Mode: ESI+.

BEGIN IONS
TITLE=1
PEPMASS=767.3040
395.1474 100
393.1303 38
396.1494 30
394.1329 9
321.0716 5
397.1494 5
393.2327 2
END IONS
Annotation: Likely formula C21H24O6 ([2M+Na]+, ion C42H48NaO12+). This ion alone may not settle the call. Confidence 0.75. Elutes at 5.4 min.

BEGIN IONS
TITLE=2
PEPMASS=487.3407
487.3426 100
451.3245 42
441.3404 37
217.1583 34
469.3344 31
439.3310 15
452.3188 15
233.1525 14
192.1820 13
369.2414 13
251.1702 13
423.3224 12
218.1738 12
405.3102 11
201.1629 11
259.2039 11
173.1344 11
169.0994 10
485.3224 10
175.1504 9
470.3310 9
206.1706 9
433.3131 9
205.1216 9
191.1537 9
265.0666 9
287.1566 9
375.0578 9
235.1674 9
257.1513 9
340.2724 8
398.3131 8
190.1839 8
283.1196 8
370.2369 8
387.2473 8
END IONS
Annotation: Ion formula C30H47O5+; adduct and structure open. Elutes at 5.8 min.

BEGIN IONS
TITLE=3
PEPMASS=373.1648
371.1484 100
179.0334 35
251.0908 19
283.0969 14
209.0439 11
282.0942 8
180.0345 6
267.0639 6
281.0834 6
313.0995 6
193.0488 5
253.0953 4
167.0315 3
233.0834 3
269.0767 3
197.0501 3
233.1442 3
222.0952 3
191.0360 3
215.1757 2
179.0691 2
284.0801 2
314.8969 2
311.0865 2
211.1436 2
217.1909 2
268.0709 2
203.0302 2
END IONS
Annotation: Likely formula C21H24O6 ([M+H]+, ion C21H25O6+). Elutes at 5.4 min.

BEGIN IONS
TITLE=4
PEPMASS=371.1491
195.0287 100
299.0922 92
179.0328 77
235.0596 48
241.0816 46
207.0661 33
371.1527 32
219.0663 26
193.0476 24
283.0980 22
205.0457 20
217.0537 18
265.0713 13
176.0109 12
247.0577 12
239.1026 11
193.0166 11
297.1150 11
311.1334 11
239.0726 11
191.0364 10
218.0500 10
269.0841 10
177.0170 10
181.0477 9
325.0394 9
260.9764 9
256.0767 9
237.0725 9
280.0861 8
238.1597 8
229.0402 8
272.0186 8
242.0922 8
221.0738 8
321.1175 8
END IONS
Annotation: Ion formula probably C21H23O6+. Confidence 0.81. Elutes at 5.7 min.

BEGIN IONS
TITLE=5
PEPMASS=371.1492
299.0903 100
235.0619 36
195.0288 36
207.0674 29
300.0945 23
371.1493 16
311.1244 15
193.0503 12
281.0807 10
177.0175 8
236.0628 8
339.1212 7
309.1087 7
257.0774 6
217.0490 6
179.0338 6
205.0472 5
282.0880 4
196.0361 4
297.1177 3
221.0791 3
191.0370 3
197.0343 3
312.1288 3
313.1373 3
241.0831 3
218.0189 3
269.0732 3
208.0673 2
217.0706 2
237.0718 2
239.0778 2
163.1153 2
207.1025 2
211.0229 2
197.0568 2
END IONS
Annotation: Likely formula C21H22O6 ([M+H]+, ion C21H23O6+). Confidence 0.81. Elutes at 5.7 min.

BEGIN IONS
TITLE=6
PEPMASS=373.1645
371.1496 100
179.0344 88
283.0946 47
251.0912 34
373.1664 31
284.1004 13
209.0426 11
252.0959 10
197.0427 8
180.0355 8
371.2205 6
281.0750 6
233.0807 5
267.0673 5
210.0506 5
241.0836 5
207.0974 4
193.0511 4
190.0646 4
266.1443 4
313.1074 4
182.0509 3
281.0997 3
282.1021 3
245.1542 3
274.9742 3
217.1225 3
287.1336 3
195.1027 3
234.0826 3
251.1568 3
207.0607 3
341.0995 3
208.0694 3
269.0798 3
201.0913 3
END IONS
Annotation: Likely formula C21H24O6 ([M+H]+, ion C21H25O6+). Elutes at 5.4 min.

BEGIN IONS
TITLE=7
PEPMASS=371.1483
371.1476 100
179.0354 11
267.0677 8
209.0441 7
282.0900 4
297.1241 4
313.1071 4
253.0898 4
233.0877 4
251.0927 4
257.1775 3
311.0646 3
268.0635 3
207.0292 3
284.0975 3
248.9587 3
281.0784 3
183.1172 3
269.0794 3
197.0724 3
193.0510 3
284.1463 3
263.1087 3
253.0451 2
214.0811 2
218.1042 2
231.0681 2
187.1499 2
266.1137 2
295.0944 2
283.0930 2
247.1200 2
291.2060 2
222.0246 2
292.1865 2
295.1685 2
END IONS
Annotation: Ion formula probably C21H23O6+. A better scan would help confirm this. Elutes at 5.4 min.

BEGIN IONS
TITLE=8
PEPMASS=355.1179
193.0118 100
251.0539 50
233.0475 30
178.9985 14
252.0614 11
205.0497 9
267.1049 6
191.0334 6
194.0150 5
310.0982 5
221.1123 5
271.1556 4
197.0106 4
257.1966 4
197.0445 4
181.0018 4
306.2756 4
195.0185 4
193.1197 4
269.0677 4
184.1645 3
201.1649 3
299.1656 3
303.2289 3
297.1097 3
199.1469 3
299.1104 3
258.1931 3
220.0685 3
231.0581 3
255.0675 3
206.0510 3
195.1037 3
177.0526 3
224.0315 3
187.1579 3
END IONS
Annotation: Ion formula probably C20H19O6+. A better scan would help confirm this. Elutes at 5.8 min.

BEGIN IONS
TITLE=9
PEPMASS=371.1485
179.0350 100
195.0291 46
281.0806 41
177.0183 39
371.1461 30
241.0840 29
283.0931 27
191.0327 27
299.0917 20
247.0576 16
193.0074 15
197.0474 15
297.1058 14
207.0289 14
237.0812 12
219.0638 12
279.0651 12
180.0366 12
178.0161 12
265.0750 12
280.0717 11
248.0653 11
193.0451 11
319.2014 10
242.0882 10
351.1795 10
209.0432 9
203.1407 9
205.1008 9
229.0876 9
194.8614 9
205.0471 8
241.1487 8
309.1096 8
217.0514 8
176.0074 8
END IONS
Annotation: Ion formula probably C21H23O6+. Elutes at 5.6 min.

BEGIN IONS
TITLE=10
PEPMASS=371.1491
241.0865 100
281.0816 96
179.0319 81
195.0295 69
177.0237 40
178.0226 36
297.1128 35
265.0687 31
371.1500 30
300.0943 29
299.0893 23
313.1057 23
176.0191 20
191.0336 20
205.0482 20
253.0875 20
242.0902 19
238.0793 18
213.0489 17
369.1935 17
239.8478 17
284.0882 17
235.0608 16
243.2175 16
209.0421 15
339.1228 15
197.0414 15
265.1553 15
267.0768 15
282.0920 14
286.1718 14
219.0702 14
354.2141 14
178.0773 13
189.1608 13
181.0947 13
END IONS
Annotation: Precursor loses CH4O to 339.1228. Ion formula probably C21H23O6+. Much of the strong signal is not assigned to this ion. Elutes at 5.6 min.

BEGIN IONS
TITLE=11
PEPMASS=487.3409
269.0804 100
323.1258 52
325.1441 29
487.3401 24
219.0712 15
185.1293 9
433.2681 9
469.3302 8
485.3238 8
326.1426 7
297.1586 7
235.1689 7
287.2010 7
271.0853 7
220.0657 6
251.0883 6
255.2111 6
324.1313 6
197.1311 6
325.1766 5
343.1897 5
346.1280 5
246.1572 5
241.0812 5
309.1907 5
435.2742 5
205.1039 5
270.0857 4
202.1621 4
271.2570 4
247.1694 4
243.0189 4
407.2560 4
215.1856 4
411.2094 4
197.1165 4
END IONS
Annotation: Ion formula probably C30H47O5+. Much of the strong signal is not assigned to this ion. Elutes at 5.2 min.

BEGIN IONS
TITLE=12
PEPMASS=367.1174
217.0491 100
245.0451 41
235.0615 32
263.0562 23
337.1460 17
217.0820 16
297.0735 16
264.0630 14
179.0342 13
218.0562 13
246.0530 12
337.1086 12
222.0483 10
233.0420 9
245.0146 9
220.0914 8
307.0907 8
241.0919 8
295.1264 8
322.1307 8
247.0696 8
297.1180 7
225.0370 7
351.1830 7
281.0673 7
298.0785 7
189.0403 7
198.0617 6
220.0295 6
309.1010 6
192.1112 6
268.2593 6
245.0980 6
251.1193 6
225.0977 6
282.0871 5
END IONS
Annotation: Ion formula probably C21H19O6+. Confidence 0.84. Elutes at 5.8 min.

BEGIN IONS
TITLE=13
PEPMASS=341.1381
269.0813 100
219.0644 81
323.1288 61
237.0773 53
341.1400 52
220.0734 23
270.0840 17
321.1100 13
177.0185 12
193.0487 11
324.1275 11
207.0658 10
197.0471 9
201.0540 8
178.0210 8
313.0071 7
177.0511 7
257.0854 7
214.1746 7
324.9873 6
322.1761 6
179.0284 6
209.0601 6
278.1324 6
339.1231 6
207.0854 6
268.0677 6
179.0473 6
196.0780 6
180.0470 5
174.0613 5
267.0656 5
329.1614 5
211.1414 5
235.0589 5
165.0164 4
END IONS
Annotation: Precursor loses H2O to 323.1288. Likely formula C20H20O5 ([M+H]+, ion C20H21O5+). Confidence 0.79. Elutes at 5.9 min.
Possible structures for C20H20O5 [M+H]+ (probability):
  5,7-Dihydroxy-8-C-(4-hydroxy-3-methyl-2-butenyl)flavanone, CC(=CCc1c(O)cc(O)c2c1OC(c1ccccc1)CC2=O)CO 18%
  CC1(C)OC1Cc1c(O)cc(O)c2c1OC(c1ccccc1)CC2=O 8%
  CC1(C)Oc2cc(O)c(C(=O)C=Cc3ccccc3)c(O)c2CC1O 6%
  something else 68%

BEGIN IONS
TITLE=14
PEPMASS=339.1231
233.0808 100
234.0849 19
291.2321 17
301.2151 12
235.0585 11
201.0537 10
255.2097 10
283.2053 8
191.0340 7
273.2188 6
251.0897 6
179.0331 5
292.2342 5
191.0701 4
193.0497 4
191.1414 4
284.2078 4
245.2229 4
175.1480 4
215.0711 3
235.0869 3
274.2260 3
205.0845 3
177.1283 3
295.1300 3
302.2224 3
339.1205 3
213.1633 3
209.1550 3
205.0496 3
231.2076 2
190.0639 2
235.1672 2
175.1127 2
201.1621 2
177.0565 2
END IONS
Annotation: Ion formula probably C20H19O5+. Confidence 0.88. Elutes at 6.0 min.

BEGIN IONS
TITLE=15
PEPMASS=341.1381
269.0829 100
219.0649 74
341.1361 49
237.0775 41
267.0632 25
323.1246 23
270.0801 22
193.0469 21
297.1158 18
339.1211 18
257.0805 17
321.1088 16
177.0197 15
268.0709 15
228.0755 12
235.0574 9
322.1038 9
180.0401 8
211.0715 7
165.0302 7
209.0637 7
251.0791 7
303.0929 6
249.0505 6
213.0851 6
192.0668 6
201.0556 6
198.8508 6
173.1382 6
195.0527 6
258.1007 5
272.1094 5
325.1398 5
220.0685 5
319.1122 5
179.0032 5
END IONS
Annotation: Ion formula probably C20H21O5+. Elutes at 5.8 min.

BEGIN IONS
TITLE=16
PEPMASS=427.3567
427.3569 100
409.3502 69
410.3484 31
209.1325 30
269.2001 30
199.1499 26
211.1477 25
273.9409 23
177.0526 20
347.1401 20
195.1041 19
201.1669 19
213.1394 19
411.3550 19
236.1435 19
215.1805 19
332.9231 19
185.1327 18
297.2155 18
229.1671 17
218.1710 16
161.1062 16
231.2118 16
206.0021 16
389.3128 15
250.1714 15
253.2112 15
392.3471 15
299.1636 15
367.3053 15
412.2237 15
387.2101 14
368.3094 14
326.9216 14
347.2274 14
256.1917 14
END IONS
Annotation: Ion formula probably C29H47O2+. Much of the strong signal is not assigned to this ion. Elutes at 5.9 min.

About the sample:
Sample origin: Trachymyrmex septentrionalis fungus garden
MS platform: maXis
This injection: method: C18 reversed phase, ESI, maXis Q-TOF; material: fungus garden; extract: dichloromethane/methanol
Dataset: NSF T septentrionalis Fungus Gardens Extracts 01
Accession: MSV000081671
